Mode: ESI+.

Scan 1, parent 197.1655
197.1655   1000 "C11H21N2O+ precursor"
153.1389   593 "C9H17N2+"
154.1593   337 "C10H20N+"
95.0859   221 "C7H11+"
62.9824   217
113.0713   199 "C5H9N2O+"
168.1627   183
158.0033   178
125.0030   144
98.0968   140 "C6H12N+"
106.9923   120
81.0702   95 "C6H9+"
83.0858   95 "C6H11+"
170.1785   90
137.1331   90 "C10H17+"
141.1390   75 "C8H17N2+"
154.1426   75
139.0759   74
100.0759   73 "C5H10NO+"
58.0657   71 "C3H8N+"
69.0703   58 "C5H9+"
111.0806   56 "C7H11O+"
57.0705   56 "C4H9+"
141.9852   54
74.0969   53 "C4H12N+"
121.1017   52 "C9H13+"
140.8766   51
107.0862   49 "C8H11+"
-> Best ion formula, uncertain: C11H21N2O+. Elutes at 3.8 min.
Candidates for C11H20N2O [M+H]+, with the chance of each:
- CC(C)=CCCC(C)=CCNC(N)=O (in silico) 0.15
- something else 0.85

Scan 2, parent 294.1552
157.0497   1000 "C7H9O4+"
90.9768   478
203.0920   183 "C9H15O5+"
158.9641   171
158.0531   82
133.0500   79 "C5H9O4+"
105.0184   62 "C3H5O4+"
80.9482   60
129.0188   54 "C5H5O4+"
96.9220   44
171.1383   38
126.1282   28
157.0129   24
52.9756   23
131.9796   21
185.0452   21
215.0214   21
-> Likely Triethyl citrate, CCOC(=O)CC(O)(CC(=O)OCC)C(=O)OCC (C12H20O7, [M+NH4]+). Class: Carboxylic acids and derivatives. Elutes at 3.7 min.
Candidates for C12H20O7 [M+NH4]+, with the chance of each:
- Triethyl citrate, CCOC(=O)CC(O)(CC(=O)OCC)C(=O)OCC 0.89
- something else 0.11

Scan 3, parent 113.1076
71.0294   1000
96.0809   778 "C6H10N+"
70.0655   629 "C4H8N+"
113.1075   409 "C6H13N2+ precursor"
72.0811   306 "C4H10N+"
85.0762   195 "C4H9N2+"
80.0347   162
58.0657   132 "C3H8N+"
72.9375   106
62.0242   79
69.0451   63 "C3H5N2+"
79.0545   54
71.0689   48
100.0244   45
68.0499   45 "C4H6N+"
86.0601   45
55.0548   35
56.0500   34
97.0846   31
91.8915   26
82.0140   26
78.0811   24
94.0654   23
53.0391   21
-> Composition C6H13N2+; not identified further. Elutes at 3.7 min.

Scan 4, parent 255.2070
255.2068   1000 "C14H27N2O2+ precursor"
165.1639   954 "C12H21+"
225.1963   669 "C13H25N2O+"
109.1015   527 "C8H13+"
123.1171   427 "C9H15+"
232.9288   332
81.0703   285 "C6H9+"
141.1029   257 "C7H13N2O+"
166.1679   210
95.0858   202 "C7H11+"
167.0864   197
84.9601   192
238.0996   187
158.9282   133
73.0401   130 "C2H5N2O+"
121.1018   127 "C9H13+"
57.0705   125 "C4H9+"
67.0547   112 "C5H7+"
250.9388   92
155.1180   89 "C8H15N2O+"
135.1171   88 "C10H15+"
128.9542   84
169.1341   78 "C9H17N2O+"
69.0704   76 "C5H9+"
186.9231   71
112.1125   67 "C7H14N+"
98.0966   64 "C6H12N+"
179.1075   63
-> Best ion formula, uncertain: C14H27N2O2+. Elutes at 3.7 min.

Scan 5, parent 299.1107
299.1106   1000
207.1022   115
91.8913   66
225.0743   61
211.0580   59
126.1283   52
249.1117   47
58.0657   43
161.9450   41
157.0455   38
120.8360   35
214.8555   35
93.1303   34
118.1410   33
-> [M+Na]+ of C12H20O7; a weak lead is Triethyl citrate, CCOC(=O)CC(O)(CC(=O)OCC)C(=O)OCC or something close to it. Elutes at 3.6 min.

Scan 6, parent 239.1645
123.0808   1000 "C8H11O+"
121.1014   415 "C9H13+"
100.1122   265
101.0598   190 "C5H9O2+"
234.9616   175
167.1546   132
90.9767   131
60.0813   125
216.9507   123
124.0840   119
147.0682   117
81.0701   115 "C6H9+"
137.0604   110 "C8H9O2+"
84.9599   108
146.0605   104
139.1117   99 "C9H15O+"
181.0506   93
58.0657   77
163.1114   74 "C11H15O+"
89.0599   74
140.9138   72
135.0448   68
97.0649   67 "C6H9O+"
126.1282   65
181.1226   64 "C11H17O2+"
119.0857   62 "C9H11+"
-> Ion C14H23O3+, likely [M+H]+ of C14H22O3; structure open. This scan alone may not settle the call. Elutes at 3.6 min.

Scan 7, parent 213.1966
73.0400   1000 "C2H5N2O+"
213.1966   768 "C12H25N2O+ precursor"
100.1122   375 "C6H14N+"
95.0857   245 "C7H11+"
72.0811   238 "C4H10N+"
141.1388   214 "C8H17N2+"
97.1014   208 "C7H13+"
83.0859   190 "C6H11+"
126.1282   182 "C8H16N+"
61.0402   175
138.9951   164
96.0810   137 "C6H10N+"
169.1706   131 "C10H21N2+"
70.0656   123 "C4H8N+"
81.0702   110 "C6H9+"
195.1389   103
98.0967   103 "C6H12N+"
167.1550   101 "C10H19N2+"
55.0549   91 "C4H7+"
170.1911   86 "C11H24N+"
82.9453   86
121.1016   85 "C9H13+"
84.9601   79
57.0705   76 "C4H9+"
88.0760   75 "C4H10NO+"
123.0807   74
83.0220   72
161.1333   67
-> Ion C12H25N2O+, likely [M+H]+ of C12H24N2O; structure open. Elutes at 3.7 min.

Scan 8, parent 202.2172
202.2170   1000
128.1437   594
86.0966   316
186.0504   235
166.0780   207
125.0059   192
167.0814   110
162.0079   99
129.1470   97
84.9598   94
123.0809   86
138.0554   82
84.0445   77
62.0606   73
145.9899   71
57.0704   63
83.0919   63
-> Ion C12H28NO+, likely [M+H]+ of C12H27NO; structure open. Elutes at 3.8 min.

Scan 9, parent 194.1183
194.1181   1000 "C11H16NO2+ precursor"
135.0444   544 "C8H7O2+"
58.0657   212 "C3H8N+"
137.0965   160 "C9H13O+"
130.0172   94
121.1016   92 "C9H13+"
135.1172   80 "C10H15+"
149.9617   76
89.0598   54
131.9512   50
136.0480   50
177.1277   41
172.9778   39
133.0862   28
83.9300   28
107.0495   27 "C7H7O+"
85.9456   27
119.9508   26
119.0859   23 "C9H11+"
170.9575   23
111.0810   22 "C7H11O+"
138.0665   22
136.1201   22
125.9649   22
144.1610   20
129.0203   20
83.0858   20
146.9137   20
-> Ion C11H16NO2+, likely [M+H]+ of C11H15NO2; structure open. Elutes at 3.6 min.

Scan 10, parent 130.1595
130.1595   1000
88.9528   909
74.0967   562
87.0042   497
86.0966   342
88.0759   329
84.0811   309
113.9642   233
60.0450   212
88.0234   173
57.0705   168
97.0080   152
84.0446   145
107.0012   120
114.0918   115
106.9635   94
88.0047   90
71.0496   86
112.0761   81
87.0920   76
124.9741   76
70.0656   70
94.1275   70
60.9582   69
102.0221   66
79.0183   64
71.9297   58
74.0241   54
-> Best ion formula, uncertain: C8H20N+. This scan alone may not settle the call. Much of the strong signal is not assigned to this ion. Elutes at 3.7 min.

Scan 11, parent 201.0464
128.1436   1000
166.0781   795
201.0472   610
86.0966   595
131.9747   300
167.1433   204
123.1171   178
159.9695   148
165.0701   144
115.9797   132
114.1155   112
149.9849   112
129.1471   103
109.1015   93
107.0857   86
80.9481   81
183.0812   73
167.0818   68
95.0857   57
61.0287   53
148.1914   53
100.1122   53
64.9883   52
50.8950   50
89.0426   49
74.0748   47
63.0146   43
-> Losses from the precursor: HCl to 165.0701. Elutes at 3.8 min.

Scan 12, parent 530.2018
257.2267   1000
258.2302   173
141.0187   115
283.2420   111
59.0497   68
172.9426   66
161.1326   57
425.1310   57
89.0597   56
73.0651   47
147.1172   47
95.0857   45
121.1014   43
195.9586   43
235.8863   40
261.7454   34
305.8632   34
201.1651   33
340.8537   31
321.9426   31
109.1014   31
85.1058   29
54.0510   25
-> Low-mass fragments fit 161.1326 C12H17+, 141.0187 C6H5O4+, 89.0597 C4H9O2+, 59.0497 C3H7O+. Elutes at 3.9 min.

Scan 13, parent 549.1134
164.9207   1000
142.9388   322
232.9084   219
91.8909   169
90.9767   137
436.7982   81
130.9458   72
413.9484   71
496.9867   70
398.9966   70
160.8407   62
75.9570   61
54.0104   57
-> Reads as inorganic or metal-containing ion. Elutes at 3.9 min.

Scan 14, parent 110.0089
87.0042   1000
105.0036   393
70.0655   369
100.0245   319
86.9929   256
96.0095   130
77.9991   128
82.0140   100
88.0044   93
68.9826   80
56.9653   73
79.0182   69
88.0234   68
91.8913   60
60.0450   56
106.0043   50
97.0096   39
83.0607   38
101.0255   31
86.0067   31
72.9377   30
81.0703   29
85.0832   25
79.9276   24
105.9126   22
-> Reads as magnesium adduct ion (MgC3H4NO2+). Elutes at 3.7 min.

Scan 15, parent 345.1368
201.0472   1000 "C13H10Cl+"
80.9481   349
203.0444   191
202.0504   176
283.1082   133
166.0780   128 "C13H10+•"
90.9768   110
315.1346   98
255.1135   69 "C15H15N2O2+"
174.0921   69 "C11H12NO+"
329.1514   52
278.8939   49
115.0394   49
308.1709   49
241.0971   48 "C14H13N2O2+"
220.9348   47
123.0808   46 "C8H11O+"
75.9257   44
89.0601   43
190.2262   42
240.8841   41
152.1612   40
241.1345   39
207.8637   39
166.1379   38
231.1137   38
64.9779   38
310.3152   36
-> Tentatively De(carboxymethoxy) cetirizine acetic acid, O=C(O)CN1CCN(C(c2ccccc2)c2ccc(Cl)cc2)CC1 (C19H21ClN2O2, [M+H]+). Class: Benzene and substituted derivatives. Elutes at 3.8 min.
Candidates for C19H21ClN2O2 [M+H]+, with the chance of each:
- De(carboxymethoxy) cetirizine acetic acid, O=C(O)CN1CCN(C(c2ccccc2)c2ccc(Cl)cc2)CC1 0.50
- something else 0.50

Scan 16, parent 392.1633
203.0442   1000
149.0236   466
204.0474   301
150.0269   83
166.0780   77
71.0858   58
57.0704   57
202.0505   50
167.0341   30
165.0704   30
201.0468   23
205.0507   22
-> Low-mass fragments fit 71.0858 C5H11+, 57.0704 C4H9+. Elutes at 3.8 min.

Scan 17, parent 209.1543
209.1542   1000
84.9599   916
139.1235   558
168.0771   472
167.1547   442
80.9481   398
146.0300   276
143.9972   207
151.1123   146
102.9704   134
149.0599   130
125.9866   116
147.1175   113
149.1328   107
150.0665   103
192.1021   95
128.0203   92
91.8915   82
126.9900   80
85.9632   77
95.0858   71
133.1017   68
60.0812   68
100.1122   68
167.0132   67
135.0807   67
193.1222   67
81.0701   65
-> Best ion formula, uncertain: C13H21O2+. This scan alone may not settle the call. Much of the strong signal is not assigned to this ion. Elutes at 3.7 min.

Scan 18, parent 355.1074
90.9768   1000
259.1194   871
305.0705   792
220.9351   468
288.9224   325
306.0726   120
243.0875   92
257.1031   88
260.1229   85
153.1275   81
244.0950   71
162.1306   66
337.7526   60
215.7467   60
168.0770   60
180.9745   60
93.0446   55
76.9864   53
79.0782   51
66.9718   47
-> Composition C14H19N4O5S+; not identified further. This scan alone may not settle the call. Much of the strong signal is not assigned to this ion. Elutes at 3.8 min.

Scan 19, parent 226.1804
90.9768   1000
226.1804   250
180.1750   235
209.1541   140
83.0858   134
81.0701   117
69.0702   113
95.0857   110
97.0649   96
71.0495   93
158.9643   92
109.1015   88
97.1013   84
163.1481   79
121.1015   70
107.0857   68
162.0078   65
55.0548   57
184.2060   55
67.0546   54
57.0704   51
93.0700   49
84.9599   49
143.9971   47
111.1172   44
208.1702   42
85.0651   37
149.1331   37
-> Best ion formula, uncertain: C13H24NO2+. Elutes at 3.8 min.

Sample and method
Species: Homo sapiens
Mass spectrometer: Q Exactive
Study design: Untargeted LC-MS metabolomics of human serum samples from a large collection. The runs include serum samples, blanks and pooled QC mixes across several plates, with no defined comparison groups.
Material: serum
Study: U19 T1000 Serum Untargeted Metabolomics
Accession: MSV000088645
